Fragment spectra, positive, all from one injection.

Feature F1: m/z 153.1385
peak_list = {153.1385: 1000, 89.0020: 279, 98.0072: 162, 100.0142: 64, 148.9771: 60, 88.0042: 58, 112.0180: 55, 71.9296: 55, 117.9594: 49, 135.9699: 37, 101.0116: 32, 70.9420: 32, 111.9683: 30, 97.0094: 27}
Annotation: Tentative composition C9H17N2+. The call may need more than this one scan. It comes off at 6.8 min.

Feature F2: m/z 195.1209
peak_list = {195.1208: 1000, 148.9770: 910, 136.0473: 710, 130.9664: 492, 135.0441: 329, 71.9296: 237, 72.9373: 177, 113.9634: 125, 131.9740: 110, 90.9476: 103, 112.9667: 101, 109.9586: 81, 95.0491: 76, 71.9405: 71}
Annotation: Losses from the precursor: C3H9N to 136.0473. The ion is C11H16NO2+. What was isolated is the M+1 isotope of that ion. It comes off at 6.9 min.

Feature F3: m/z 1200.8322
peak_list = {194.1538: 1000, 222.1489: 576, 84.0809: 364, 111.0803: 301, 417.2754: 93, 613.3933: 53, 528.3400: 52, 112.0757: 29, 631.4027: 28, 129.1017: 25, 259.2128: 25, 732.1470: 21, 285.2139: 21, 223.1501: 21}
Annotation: Assigned ions: 222.1489 C13H20NO2+, 194.1538 C12H20NO+, 111.0803 C7H11O+, 84.0809 C5H10N+. [M+H]+ of C62H109N11O12; a weak lead is CCC(=O)C=CCC(C)CC(NC(=O)C1CC(C)CN1C(=O)C=CC(C)CC)C(=O)NC(C(=O)NC(C)(C)C(=O)NC(CC(C)C)C(=O)NC(CC(C)C)C(=O)NC(C)(C)C(=O)NC(C)(C)C(=O)NCCC(=O)NC(C)CN(C)C)C(O)C(C)C or something close to it. Likely class: Peptidomimetics. It comes off at 6.9 min.
Structure candidates, most likely first: CCC(=O)C=CCC(C)CC(NC(=O)C1CC(C)CN1C(=O)C=CC(C)CC)C(=O)NC(C(=O)NC(C)(C)C(=O)NC(CC(C)C)C(=O)NC(CC(C)C)C(=O)NC(C)(C)C(=O)NC(C)(C)C(=O)NCCC(=O)NC(C)CN(C)C)C(O)C(C)C as [M+H]+: 42% | Leucinostatin A, CCC(=O)CC(O)CC(C)CC(NC(=O)C1CC(C)CN1C(=O)C=CC(C)CC)C(=O)NC(C(=O)NC(C)(C)C(=O)NC(CC(C)C)C(=O)NC(CC(C)C)C(=O)NC(C)(C)C(=O)NC(C)(C)C(=O)NCCC(=O)NC(C)CN(C)C)C(O)C(C)C as [M+H-H2O]+: 5% | not listed: 53%

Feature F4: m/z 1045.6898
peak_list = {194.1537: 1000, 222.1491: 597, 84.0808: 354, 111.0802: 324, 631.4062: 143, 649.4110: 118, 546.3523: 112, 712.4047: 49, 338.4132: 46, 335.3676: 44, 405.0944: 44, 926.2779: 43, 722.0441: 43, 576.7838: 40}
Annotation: Unknown. It comes off at 7.0 min.

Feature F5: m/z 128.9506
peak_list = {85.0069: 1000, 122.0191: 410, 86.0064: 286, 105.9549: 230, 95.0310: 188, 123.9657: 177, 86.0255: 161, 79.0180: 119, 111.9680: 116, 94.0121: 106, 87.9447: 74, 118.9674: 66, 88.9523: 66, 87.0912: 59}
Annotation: No annotation. It comes off at 7.2 min.

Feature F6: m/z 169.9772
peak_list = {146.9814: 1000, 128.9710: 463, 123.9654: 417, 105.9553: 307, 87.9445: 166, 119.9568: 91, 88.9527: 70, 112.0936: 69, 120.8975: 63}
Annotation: Likely inorganic or metal-containing ion. It comes off at 7.3 min.

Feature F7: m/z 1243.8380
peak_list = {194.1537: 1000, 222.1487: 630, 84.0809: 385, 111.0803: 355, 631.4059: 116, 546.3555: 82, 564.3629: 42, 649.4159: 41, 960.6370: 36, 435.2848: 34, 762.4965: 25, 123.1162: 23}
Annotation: No confident match or formula. It comes off at 7.3 min.

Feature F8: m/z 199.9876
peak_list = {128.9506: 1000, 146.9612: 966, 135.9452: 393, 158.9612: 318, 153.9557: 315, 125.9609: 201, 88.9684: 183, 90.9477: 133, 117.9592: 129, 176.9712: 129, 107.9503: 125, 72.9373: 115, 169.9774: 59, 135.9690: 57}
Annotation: Likely inorganic or metal-containing ion. It comes off at 7.3 min.

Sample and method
MS platform: Q Exactive
Run type: standard
Material: leucinostatin A and B authentic standard
Title: Fungal symbiont annotation validation
Tags: Fungal symbiont
